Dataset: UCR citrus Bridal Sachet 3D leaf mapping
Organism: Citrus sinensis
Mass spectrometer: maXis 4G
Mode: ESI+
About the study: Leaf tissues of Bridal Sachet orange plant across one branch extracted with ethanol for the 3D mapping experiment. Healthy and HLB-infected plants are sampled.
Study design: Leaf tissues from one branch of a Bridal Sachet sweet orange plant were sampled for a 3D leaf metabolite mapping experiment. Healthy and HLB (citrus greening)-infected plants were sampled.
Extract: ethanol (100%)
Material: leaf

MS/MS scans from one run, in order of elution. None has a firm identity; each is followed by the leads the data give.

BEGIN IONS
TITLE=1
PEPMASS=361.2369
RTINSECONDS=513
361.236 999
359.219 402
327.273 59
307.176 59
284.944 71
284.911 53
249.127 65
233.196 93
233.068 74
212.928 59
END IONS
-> Tentative composition C20H34NaO4+. This scan alone may not settle the call.

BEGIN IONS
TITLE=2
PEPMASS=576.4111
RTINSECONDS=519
576.412 999 C30H58NO9+ (precursor)
560.387 119
559.385 393 C30H55O9+
447.256 57 C22H39O9+
277.220 157
233.190 145 C16H25O+
165.088 73
147.079 62 C10H11O+
133.083 101
89.056 85
END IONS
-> [M+NH4]+ of C30H54O9; best candidate, uncertain: CCCCCCCCc1ccc(OCCOCCOCCOCCOCCOCCOCCOCCO)cc1. This scan alone may not settle the call.
Candidates for C30H54O9 [M+NH4]+, with the chance of each: CCCCCCCCc1ccc(OCCOCCOCCOCCOCCOCCOCCOCCO)cc1, p=0.62 | other, p=0.38

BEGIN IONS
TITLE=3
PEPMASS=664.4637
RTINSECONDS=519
664.462 999 C34H66NO11+ (precursor)
648.438 116
647.437 220 C34H63O11+
321.248 33
277.214 91 C18H29O2+
233.190 92 C16H25O+
177.112 50 C8H17O4+
133.084 104
121.059 56
89.054 94
END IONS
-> [M+NH4]+ of C34H62O11; best candidate, uncertain: Oxtoxynol-10, CC(C)(C)CC(C)(C)c1ccc(OCCOCCOCCOCCOCCOCCOCCOCCOCCOCCO)cc1.
Candidates for C34H62O11 [M+NH4]+, with the chance of each: Oxtoxynol-10, CC(C)(C)CC(C)(C)c1ccc(OCCOCCOCCOCCOCCOCCOCCOCCOCCOCCO)cc1, p=0.57 | CCCCCCCCc1ccc(OCCOCCOCCOCCOCCOCCOCCOCCOCCOCCO)cc1, p=0.10 | CCCCCC(C)(C)c1ccc(OCCOCCOCCOCCOCCOCCOCCOCCOCCOCCO)cc1, p=0.04 | other, p=0.29

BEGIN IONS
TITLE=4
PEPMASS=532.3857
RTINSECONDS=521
532.385 999 C28H54NO8+ (precursor)
516.363 251
515.358 754 C28H51O8+
403.237 217
277.217 206 C18H29O2+
234.199 61
233.189 135 C16H25O+
133.086 155
121.062 105
89.057 95
END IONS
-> [M+NH4]+ of C28H50O8, probably CC(C)(C)CC(C)(C)c1ccc(OCCOCCOCCOCCOCCOCCOCCO)cc1. Likely class: Benzene and substituted derivatives.
Candidates for C28H50O8 [M+NH4]+, with the chance of each: CC(C)(C)CC(C)(C)c1ccc(OCCOCCOCCOCCOCCOCCOCCO)cc1, p=0.74 | CCCCCC(C)(C)c1ccc(OCCOCCOCCOCCOCCOCCOCCO)cc1, p=0.04 | other, p=0.22

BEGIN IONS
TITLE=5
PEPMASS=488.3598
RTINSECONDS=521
488.359 786 C26H50NO7+ (precursor)
472.337 288
471.333 999 C26H47O7+
360.219 94
359.210 388
233.185 113
165.090 108 C10H13O2+
133.084 164
121.061 111
89.056 153
END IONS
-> [M+NH4]+ of C26H46O7, probably CC(C)(C)CC(C)(C)c1ccc(OCCOCCOCCOCCOCCOCCO)cc1.
Candidates for C26H46O7 [M+NH4]+, with the chance of each: CC(C)(C)CC(C)(C)c1ccc(OCCOCCOCCOCCOCCOCCO)cc1, p=0.75 | other, p=0.25

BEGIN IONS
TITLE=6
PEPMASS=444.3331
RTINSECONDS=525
444.333 613 C24H46NO6+ (precursor)
428.304 180
427.307 999 C24H43O6+
337.151 111
316.187 119
315.179 880 C16H27O6+
233.189 214 C16H25O+
177.111 172
133.082 169
89.055 238
END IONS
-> Tentative composition C24H46NO6+. This scan alone may not settle the call.

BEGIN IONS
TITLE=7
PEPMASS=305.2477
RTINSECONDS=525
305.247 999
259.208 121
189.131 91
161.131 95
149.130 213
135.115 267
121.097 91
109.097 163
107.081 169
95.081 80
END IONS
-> Ion formula C20H33O2+; adduct and structure open.

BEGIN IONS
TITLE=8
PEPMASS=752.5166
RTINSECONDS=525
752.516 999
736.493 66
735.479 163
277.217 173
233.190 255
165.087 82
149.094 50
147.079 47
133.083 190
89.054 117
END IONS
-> Tentative composition C38H74NO13+.

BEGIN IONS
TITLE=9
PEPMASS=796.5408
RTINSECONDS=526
796.539 999 C40H78NO14+ (precursor)
780.528 38
779.507 122 C40H75O14+
278.224 68
277.225 62
233.191 209 C16H25O+
191.104 78
165.090 88 C10H13O2+
133.085 53 C6H13O3+
89.056 97
END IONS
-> Tentative composition C40H78NO14+. This scan alone may not settle the call.
Candidates for C40H74O14 [M+NH4]+, with the chance of each: CCCCCCCCc1ccc(OCCOCCOCCOCCOCCOCCOCCOCCOCCOCCOCCOCCOCCO)cc1, p=0.10 | Triton X-100.13, CC(C)(C)CC(C)(C)c1ccc(OCCOCCOCCOCCOCCOCCOCCOCCOCCOCCOCCOCCOCCO)cc1, p=0.09 | other, p=0.81

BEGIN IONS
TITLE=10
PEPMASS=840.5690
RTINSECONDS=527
840.571 999 C42H82NO15+ (precursor)
600.417 66
277.213 108 C18H29O2+
264.883 52
255.167 61
233.189 133 C16H25O+
171.060 79
147.080 93 C10H11O+
121.059 59
89.054 111
END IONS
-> Tentative composition C42H82NO15+. The call may need more than this one scan.

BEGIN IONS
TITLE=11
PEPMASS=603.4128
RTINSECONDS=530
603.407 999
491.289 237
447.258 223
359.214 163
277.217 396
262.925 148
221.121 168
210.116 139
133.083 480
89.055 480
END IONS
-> Tentative composition C32H59O10+. This scan alone may not settle the call. Much of the strong signal is not assigned to this ion.

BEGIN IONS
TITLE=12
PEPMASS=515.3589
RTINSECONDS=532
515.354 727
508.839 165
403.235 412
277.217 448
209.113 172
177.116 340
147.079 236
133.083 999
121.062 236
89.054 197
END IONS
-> Tentative composition C28H51O8+. This scan alone may not settle the call. Much of the strong signal is not assigned to this ion.

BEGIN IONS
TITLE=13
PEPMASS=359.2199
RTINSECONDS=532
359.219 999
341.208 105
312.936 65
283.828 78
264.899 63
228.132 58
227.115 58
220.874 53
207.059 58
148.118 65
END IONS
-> Tentative composition C20H32NaO4+. This scan alone may not settle the call.

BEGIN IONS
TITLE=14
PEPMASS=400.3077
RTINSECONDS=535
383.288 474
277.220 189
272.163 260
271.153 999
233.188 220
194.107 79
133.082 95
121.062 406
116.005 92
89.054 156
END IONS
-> Ion formula C22H42NO5+; adduct and structure open. This scan alone may not settle the call.

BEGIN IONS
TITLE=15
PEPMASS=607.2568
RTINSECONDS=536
607.256 999 C35H35N4O6+ (precursor)
604.415 55
580.261 51
579.259 111 C34H35N4O5+
548.236 45
547.237 88 C33H31N4O4+
519.233 72
474.206 54 C32H28NO3+
446.211 52 C31H28NO2+
431.187 46
END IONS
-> Tentative composition C35H35N4O6+. This scan alone may not settle the call.
